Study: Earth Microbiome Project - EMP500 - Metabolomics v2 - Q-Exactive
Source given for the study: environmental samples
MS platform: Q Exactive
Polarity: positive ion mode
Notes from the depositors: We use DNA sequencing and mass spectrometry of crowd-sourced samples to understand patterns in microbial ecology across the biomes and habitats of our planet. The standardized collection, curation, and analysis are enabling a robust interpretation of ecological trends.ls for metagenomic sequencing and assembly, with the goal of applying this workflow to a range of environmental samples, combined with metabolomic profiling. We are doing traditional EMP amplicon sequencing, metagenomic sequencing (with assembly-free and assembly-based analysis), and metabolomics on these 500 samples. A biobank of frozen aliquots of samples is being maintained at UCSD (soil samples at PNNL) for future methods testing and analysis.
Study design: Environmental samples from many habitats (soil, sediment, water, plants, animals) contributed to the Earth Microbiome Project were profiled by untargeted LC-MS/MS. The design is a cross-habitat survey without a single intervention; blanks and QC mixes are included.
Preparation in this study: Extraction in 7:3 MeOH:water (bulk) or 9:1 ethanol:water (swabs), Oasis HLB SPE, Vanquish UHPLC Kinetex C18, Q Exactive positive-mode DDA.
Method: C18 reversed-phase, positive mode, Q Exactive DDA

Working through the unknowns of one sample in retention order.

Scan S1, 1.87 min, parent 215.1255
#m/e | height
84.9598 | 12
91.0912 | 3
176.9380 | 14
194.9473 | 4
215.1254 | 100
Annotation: Reads as inorganic or metal-containing ion. A better scan would help confirm this.

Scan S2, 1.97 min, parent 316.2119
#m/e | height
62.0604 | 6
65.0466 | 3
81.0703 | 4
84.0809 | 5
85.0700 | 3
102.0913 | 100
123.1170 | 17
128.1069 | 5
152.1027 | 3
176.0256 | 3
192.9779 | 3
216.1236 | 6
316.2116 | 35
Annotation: Ion C16H30NO5+, likely [M+H]+ of C16H29NO5; structure open.
Peaks:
62.0604 C2H8NO+
81.0703 C6H9+
84.0809 C5H10N+
102.0913 C5H12NO+
123.1170 C9H15+
128.1069 C7H14NO+
216.1236 C10H18NO4+
316.2116 precursor
Candidates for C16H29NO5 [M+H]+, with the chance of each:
COC(=O)CCC(=O)OCCN1C(C)(C)CC(O)CC1(C)C (0.11)
CC1(C)CC(OC(=O)CCCC(=O)O)CC(C)(C)N1CCO (in silico) (0.03)
COC(=O)CCC(=O)OC1CC(C)(C)N(CCO)C(C)(C)C1 (in silico) (0.03)
other (0.83)

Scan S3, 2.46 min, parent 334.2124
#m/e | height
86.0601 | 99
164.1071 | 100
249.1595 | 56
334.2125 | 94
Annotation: Ion C18H28N3O3+, likely [M+H]+ of C18H27N3O3; structure open.
Peaks:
86.0601 C4H8NO+
164.1071 C10H14NO+
249.1595 C14H21N2O2+ (C4H7NO lost)
334.2125 precursor

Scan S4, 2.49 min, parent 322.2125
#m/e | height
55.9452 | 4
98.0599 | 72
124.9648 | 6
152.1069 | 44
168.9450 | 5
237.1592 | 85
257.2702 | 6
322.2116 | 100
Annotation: Ion C17H28N3O3+, likely [M+H]+ of C17H27N3O3; structure open.
Peaks:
98.0599 C5H8NO+
152.1069 C9H14NO+
237.1592 C13H21N2O2+ (C4H7NO lost)
322.2116 precursor

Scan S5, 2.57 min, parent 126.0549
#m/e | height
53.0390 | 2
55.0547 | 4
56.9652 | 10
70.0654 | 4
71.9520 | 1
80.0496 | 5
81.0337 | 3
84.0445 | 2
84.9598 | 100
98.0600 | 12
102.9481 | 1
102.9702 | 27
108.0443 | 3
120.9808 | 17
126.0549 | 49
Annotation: Ion C6H8NO2+, likely [M+H]+ of C6H7NO2; structure open. Much of the strong signal is not assigned to this ion.

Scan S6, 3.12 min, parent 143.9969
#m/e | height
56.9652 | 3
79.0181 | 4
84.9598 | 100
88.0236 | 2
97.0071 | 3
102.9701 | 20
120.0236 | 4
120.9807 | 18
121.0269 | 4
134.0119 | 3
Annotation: Likely calcium adduct ion: CaC4H5N2Na+.

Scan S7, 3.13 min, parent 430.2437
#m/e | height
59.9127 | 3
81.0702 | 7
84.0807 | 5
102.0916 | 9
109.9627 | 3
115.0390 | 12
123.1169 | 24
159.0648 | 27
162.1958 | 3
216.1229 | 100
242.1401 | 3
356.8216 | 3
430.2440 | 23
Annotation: [M+H]+ of C21H35NO8, probably COC(=O)CCC(=O)OCCN1C(C)(C)CC(OC(=O)CCC(=O)OC)CC1(C)C. Class: Carboxylic acids and derivatives.
Peaks:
81.0702 C6H9+
84.0807 C5H10N+ tetrahydropyridinium (piperidine type)
102.0916 C5H12NO+
115.0390 C5H7O3+ from *C(=O)CCC(=O)OC
123.1169 C9H15+
159.0648 C7H11O4+ from *CCOC(=O)CCC(=O)OC
216.1229 C10H18NO4+
430.2440 precursor
Candidates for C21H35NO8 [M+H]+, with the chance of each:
COC(=O)CCC(=O)OCCN1C(C)(C)CC(OC(=O)CCC(=O)OC)CC1(C)C (0.77)
other (0.23)

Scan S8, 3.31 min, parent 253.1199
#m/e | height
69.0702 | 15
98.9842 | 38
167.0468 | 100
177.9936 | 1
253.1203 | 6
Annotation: Best ion formula, uncertain: C10H22O5P+.
Peaks:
69.0702 C5H9+
98.9842 H4O4P+
167.0468 C5H12O4P+ (C5H10O lost)
253.1203 precursor
Candidates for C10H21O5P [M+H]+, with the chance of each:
CC(C)(CO)COP1(=O)OCC(C)(C)CO1 (in silico) (0.14)
CCC(OP1(=O)OCC(C)(C)CO1)C(C)O (0.07)
other (0.79)

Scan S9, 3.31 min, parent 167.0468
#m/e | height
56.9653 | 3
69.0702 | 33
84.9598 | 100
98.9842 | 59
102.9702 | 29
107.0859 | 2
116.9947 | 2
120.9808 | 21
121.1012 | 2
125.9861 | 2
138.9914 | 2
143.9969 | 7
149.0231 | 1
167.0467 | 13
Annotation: The ion is C5H12O4P+. A better scan would help confirm this. Much of the strong signal is not assigned to this ion.

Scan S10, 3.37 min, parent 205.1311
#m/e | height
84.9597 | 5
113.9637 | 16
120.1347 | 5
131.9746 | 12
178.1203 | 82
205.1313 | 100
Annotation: Best ion formula, uncertain: C10H18N2NaO+.
Peaks:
178.1203 C9H17NNaO+ (HCN lost)
205.1313 precursor

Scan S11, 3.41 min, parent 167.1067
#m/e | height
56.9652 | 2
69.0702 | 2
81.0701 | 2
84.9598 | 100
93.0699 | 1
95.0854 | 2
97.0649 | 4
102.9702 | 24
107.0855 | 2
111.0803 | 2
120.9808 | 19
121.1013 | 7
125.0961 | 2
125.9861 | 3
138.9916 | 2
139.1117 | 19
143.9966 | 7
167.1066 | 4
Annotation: The ion is C10H15O2+. Much of the strong signal is not assigned to this ion.

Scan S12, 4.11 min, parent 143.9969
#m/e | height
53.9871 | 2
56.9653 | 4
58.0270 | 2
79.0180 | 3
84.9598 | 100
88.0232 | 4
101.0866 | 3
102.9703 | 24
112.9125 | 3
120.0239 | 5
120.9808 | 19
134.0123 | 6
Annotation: Reads as inorganic or metal-containing ion.

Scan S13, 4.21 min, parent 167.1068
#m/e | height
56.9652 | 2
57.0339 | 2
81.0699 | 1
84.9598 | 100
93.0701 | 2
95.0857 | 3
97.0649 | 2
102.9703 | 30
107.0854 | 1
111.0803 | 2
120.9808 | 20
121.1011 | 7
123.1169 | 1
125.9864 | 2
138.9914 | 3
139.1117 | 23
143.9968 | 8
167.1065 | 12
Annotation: The ion is C10H15O2+. Much of the strong signal is not assigned to this ion.

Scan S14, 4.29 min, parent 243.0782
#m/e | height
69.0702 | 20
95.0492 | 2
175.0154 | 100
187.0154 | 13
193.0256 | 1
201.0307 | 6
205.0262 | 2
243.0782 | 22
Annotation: Ion C11H16O4P+, likely [M+H]+ of C11H15O4P; structure open.
Peaks:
69.0702 C5H9+
175.0154 C6H8O4P+ (C5H8 lost)
187.0154 C7H8O4P+ (C4H8 lost)
201.0307 C8H10O4P+ (C3H6 lost)
243.0782 precursor
Candidates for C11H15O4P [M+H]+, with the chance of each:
CC1(C)COP(=O)(Oc2ccccc2)OC1 (0.49)
CC1(C)CCOP(=O)(Oc2ccccc2)O1 (0.08)
CC1CC(C)OP(=O)(Oc2ccccc2)O1 (0.03)
other (0.40)

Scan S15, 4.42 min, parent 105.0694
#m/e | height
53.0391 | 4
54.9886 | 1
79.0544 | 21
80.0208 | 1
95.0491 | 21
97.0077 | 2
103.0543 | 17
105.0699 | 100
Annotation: The ion is C8H9+.
